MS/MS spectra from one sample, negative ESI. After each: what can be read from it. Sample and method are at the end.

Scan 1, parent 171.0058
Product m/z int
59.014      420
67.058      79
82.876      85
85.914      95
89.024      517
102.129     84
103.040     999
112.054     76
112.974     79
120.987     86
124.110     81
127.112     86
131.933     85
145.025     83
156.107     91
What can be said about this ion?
No confident match or formula. Eluted at 276 s. Collision energy 25.

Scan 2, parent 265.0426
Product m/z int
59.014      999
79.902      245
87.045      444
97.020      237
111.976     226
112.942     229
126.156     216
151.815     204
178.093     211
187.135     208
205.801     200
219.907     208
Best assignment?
Likely inorganic or metal-containing ion. This scan alone may not settle the call. (p = 0.78). Eluted at 276 s. Collision energy 20.

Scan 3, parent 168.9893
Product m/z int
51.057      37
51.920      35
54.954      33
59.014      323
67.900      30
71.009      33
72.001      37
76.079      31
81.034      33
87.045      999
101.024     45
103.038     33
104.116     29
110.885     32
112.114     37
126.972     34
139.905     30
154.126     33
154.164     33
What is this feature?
No annotation. Eluted at 275 s. Collision energy 25.

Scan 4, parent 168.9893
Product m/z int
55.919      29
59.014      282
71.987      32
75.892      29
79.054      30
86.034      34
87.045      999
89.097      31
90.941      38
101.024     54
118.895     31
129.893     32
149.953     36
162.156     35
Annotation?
Unassigned. Eluted at 277 s. Collision energy 25.

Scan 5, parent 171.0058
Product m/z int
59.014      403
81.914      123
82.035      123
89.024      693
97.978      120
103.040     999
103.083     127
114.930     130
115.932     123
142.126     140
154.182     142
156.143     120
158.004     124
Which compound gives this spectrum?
No confident match or formula. Eluted at 274 s. Collision energy 25.

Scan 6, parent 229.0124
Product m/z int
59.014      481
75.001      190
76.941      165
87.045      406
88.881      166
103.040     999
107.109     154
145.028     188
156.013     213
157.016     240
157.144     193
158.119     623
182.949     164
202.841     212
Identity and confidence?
Tentative composition C5H10O8P-. This scan alone may not settle the call. Eluted at 275 s. Collision energy 30.

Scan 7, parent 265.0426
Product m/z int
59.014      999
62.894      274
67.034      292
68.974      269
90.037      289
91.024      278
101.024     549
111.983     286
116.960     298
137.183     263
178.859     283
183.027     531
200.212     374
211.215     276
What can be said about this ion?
Likely inorganic or metal-containing ion. This scan alone may not settle the call. (p = 0.78). Eluted at 278 s. Collision energy 20.

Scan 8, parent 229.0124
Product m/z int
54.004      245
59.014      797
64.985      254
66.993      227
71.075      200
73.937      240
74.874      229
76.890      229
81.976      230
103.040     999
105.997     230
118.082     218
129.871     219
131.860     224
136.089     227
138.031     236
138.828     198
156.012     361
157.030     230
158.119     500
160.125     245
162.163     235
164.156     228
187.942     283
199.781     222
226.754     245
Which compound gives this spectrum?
Tentative composition C5H10O8P-. Some main peaks are unassigned, so the spectrum may be mixed. Eluted at 278 s. Collision energy 30.

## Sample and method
MS platform: Thermo Scientific Orbitrap Fusion
This injection: run type: blank
Project: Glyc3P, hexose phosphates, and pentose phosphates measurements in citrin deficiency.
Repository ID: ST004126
